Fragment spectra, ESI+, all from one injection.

{"id": "S1", "chargeState": "1+", "precursorMz": 372.1501, "msms": [[85.029,52,"C4H5O2+"],[87.044,27,"C4H7O2+"],[97.029,24,"C5H5O2+"],[99.044,24,"C5H7O2+"],[111.044,16,"C6H7O2+"],[113.023,16,"C5H5O3+"],[127.039,30,"C6H7O3+"],[141.055,13,"C7H9O3+"],[145.050,16,"C6H9O4+"],[155.034,100,"C7H7O4+"],[159.065,22,"C7H11O4+"],[173.045,35,"C7H9O5+"],[177.076,19,"C7H13O5+"],[191.055,17,"C7H11O6+"]]}
-> Tentatively COC1OC(C(=O)O)C(OC2OC(C)C(O)C(O)C2O)C(O)C1O or a related isomer (C13H22O11, [M+NH4]+). Confidence 0.51. Elutes at 1.8 min.

{"id": "S2", "chargeState": "1+", "precursorMz": 372.1866, "msms": [[87.044,38,"C4H7O2+"],[97.029,28,"C5H5O2+"],[99.044,26,"C5H7O2+"],[101.060,93,"C5H9O2+"],[111.044,27,"C6H7O2+"],[121.028,26,"C7H5O2+"],[127.039,100,"C6H7O3+"],[129.055,21,"C6H9O3+"],[139.039,23,"C7H7O3+"],[155.034,39,"C7H7O4+"],[163.039,23,"C9H7O3+"],[223.060,25],[255.085,35],[323.134,44,"C13H23O9+ (loss of CH7NO)"]]}
-> C14H30NO10+; most likely C14H26O10 as [M+NH4]+. No structure assigned. Confidence 0.90. Elutes at 2.8 min.

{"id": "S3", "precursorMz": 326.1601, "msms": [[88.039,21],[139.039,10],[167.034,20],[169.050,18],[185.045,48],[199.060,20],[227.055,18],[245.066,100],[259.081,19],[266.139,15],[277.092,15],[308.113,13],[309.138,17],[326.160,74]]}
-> Best ion formula, uncertain: C16H24NO6+. Elutes at 3.6 min.

{"id": "S4", "chargeState": "1+", "precursorMz": 340.1604, "msms": [[153.055,41,"C8H9O3+"],[155.034,32,"C7H7O4+"],[167.034,21,"C8H7O4+"],[169.050,81,"C8H9O4+"],[213.076,96,"C10H13O5+"],[245.064,31],[259.081,100,"C11H15O7+ (loss of C2H11NO2)"],[273.097,26,"C12H17O7+ (loss of CH9NO2)"],[280.118,18],[305.138,26],[308.112,35],[322.128,25],[323.112,20],[323.151,30]]}
-> C13H26NO9+; most likely C13H22O9 as [M+NH4]+. No structure assigned. Confidence 0.84. Elutes at 4.5 min.

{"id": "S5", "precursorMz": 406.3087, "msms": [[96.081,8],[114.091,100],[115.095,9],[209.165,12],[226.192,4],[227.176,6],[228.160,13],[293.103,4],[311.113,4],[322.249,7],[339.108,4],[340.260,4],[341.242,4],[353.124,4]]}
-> By mass alone: 114.091 C6H12NO+, 96.081 C6H10N+. Ranked ion formulas (unconfirmed): C21H45NO4P+ (45% of fragment height). Elutes at 4.8 min.

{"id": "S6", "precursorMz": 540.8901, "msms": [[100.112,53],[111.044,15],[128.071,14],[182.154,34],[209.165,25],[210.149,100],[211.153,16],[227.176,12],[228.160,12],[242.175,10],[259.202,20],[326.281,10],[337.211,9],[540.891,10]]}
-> By mass alone: 128.071 C6H10NO2+, 111.044 C6H7O2+, 100.112 C6H14N+. Elutes at 7.1 min.

{"id": "S7", "chargeState": "1+", "precursorMz": 472.2180, "msms": [[243.103,41,"C15H15O3+"],[257.118,41,"C16H17O3+"],[285.112,57],[303.123,51],[313.107,51],[317.139,56],[345.134,74,"C19H21O6+"],[363.144,72,"C19H23O7+"],[373.128,45,"C20H21O7+ (loss of C2H13NO3)"],[377.160,63,"C20H25O7+ (loss of C2H9NO3)"],[391.138,55,"C20H23O8+ (loss of C2H11NO2)"],[405.154,58,"C21H25O8+ (loss of CH9NO2)"],[405.193,41],[423.163,100]]}
-> C22H34NO10+; most likely C22H30O10 as [M+NH4]+. No structure assigned. Confidence 0.97. Elutes at 8.3 min.

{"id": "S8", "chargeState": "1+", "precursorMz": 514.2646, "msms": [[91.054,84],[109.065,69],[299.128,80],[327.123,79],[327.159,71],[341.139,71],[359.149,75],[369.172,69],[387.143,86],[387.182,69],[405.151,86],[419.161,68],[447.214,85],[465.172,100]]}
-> Ion formula C25H40NO10+; adduct and structure open. A better scan would help confirm this. Some main peaks are unassigned, so the spectrum may be mixed. Elutes at 8.5 min.

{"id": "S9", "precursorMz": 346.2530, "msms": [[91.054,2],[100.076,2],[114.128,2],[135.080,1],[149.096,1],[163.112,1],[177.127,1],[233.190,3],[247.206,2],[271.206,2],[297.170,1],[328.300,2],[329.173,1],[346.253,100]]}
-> By mass alone: 135.080 C9H11O+, 114.128 C7H16N+, 100.076 C5H10NO+, 91.054 C7H7+. Elutes at 9.6 min.

{"id": "S10", "precursorMz": 343.1907, "msms": [[81.070,23,"C6H9+"],[83.086,14,"C6H11+"],[95.086,28,"C7H11+"],[105.034,83,"C7H5O+"],[109.101,17,"C8H13+"],[129.055,32,"C6H9O3+"],[155.143,16,"C10H19O+"],[163.075,98,"C10H11O2+"],[231.138,100,"C15H19O2+"],[241.122,33,"C16H17O2+"],[263.237,18],[298.274,66],[299.258,29],[311.164,47,"C20H23O3+ (loss of CH4O)"]]}
-> Best ion formula, uncertain: C21H27O4+. Confidence 0.89. Elutes at 10.6 min.

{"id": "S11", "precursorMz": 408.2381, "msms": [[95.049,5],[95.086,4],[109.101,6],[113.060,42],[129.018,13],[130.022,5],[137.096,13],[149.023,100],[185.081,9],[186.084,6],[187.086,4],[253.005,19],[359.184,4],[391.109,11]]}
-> By mass alone: 137.096 C9H13O+, 129.018 C5H5O4+, 113.060 C6H9O2+, 109.101 C8H13+, 95.049 C6H7O+. Ranked ion formulas (unconfirmed): C22H34NO6+ (74% of fragment height). Elutes at 10.6 min.

{"id": "S12", "precursorMz": 241.1621, "msms": [[77.006,2,"C2H5OS+"],[81.070,5,"C6H9+"],[93.070,2,"C7H9+"],[95.086,12,"C7H11+"],[107.085,2,"C8H11+"],[109.101,10,"C8H13+"],[121.101,3,"C9H13+"],[135.117,6,"C10H15+"],[149.132,2,"C11H17+ (loss of C3H8OS)"],[159.066,4],[173.082,2],[191.179,5,"C14H23+ (loss of H2OS)"],[200.093,8],[241.162,100,"precursor"]]}
-> C14H25OS+; most likely C14H24OS as [M+H]+. No structure assigned. A better scan would help confirm this. Confidence 0.81. Elutes at 11.8 min.

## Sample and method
Source given for the study: environmental samples
Instrument: Q Exactive
Study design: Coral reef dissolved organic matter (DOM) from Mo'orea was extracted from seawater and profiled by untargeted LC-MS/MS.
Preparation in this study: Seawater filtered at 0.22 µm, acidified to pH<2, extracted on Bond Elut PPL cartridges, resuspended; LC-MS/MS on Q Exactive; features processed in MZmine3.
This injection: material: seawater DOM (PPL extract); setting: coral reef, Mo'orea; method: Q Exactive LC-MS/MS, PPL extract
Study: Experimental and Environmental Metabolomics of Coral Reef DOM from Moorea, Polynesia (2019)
